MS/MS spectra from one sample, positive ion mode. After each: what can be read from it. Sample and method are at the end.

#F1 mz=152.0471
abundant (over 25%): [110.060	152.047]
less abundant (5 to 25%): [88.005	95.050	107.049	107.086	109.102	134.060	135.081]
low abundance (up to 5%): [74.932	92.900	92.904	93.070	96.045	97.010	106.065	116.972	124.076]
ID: Small ions: 107.049 C7H7O+, 96.045 C5H6NO+, 95.050 C6H7O+. Retention time: 316 s.

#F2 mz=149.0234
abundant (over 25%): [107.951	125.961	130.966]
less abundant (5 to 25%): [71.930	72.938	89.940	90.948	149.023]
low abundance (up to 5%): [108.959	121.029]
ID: Likely inorganic or metal-containing ion. Estimated probability 0.80. Retention time: 290 s.

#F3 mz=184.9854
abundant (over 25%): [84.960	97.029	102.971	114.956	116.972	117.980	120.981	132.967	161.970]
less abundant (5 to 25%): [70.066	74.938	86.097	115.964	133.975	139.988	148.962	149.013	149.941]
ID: Likely inorganic or metal-containing ion. Estimated probability 0.65. Retention time: 292 s.

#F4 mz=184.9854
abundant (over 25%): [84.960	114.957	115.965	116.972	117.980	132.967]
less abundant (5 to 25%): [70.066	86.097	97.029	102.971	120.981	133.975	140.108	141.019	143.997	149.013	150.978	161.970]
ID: Likely inorganic or metal-containing ion. Estimated probability 0.65. Retention time: 317 s.

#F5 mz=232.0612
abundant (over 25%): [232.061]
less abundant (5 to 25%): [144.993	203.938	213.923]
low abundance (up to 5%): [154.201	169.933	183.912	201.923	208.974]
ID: 3[N-Morpholino]propane sulfonic acid, O=S(=O)(O)CCCN1CCOCC1 or a close isomer (C7H15NO4S, [M+Na]+). Retention time: 290 s.

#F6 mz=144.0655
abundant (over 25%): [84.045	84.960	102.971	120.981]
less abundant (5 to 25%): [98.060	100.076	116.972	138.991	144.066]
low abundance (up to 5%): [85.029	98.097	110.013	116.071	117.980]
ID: Neutral losses: C2H4O2 to 84.045. Composition C6H10NO3+; not identified further. This scan alone may not settle the call. Much of the strong signal is not assigned to this ion. Retention time: 319 s.

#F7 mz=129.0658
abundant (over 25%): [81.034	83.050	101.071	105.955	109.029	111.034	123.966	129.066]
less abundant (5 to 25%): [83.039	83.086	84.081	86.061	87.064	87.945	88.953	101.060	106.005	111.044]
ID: Neutral losses: CO to 101.071, HNCO to 86.061. Composition C5H9N2O2+; not identified further. Retention time: 319 s.

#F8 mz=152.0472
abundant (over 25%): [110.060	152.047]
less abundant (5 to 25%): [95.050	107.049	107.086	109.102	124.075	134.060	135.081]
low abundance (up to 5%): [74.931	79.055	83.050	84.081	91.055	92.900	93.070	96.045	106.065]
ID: Small ions: 107.049 C7H7O+, 96.045 C5H6NO+, 95.050 C6H7O+, 91.055 C7H7+, 84.081 C5H10N+, 83.050 C5H7O+, 79.055 C6H7+. Retention time: 289 s.

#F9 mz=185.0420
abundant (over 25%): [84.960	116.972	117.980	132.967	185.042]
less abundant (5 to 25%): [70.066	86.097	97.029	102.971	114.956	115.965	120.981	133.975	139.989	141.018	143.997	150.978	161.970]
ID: Likely inorganic or metal-containing ion. Estimated probability 0.80. Retention time: 317 s.

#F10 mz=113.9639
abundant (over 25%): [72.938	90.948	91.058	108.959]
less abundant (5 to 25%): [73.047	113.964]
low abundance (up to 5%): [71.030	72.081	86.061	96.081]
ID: Probably not a sample metabolite as such: iron adduct ion, FeC2H4NO+. Estimated probability 0.97. Retention time: 320 s.

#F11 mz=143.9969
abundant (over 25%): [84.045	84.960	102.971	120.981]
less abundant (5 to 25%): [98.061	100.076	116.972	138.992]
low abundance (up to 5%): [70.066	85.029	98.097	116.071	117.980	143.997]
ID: No annotation. Retention time: 289 s.

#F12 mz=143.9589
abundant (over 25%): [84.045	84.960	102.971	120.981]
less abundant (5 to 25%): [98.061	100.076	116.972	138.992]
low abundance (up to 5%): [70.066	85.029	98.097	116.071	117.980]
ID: No annotation. Retention time: 291 s.

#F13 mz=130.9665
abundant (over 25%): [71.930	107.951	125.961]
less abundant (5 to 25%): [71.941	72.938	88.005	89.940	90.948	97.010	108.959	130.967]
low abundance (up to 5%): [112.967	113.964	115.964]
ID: Likely inorganic or metal-containing ion. Estimated probability 0.80. Retention time: 292 s.

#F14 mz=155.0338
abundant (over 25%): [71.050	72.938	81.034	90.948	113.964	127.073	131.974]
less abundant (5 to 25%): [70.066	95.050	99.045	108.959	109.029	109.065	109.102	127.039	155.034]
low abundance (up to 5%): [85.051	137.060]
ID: Neutral losses: CH2O2 to 109.029, C2H2O3 to 81.034. Composition C7H7O4+; not identified further. This scan alone may not settle the call. Much of the strong signal is not assigned to this ion. Retention time: 294 s.

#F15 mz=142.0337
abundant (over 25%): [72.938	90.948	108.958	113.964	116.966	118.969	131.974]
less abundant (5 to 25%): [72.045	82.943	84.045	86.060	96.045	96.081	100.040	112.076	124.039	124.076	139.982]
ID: Small ions: 96.045 C5H6NO+, 84.045 C4H6NO+, 72.045 C3H6NO+. Retention time: 314 s.

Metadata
Run type: blank
Method: UHPLC Q Exactive Orbitrap
Dataset: Ocean Sediments
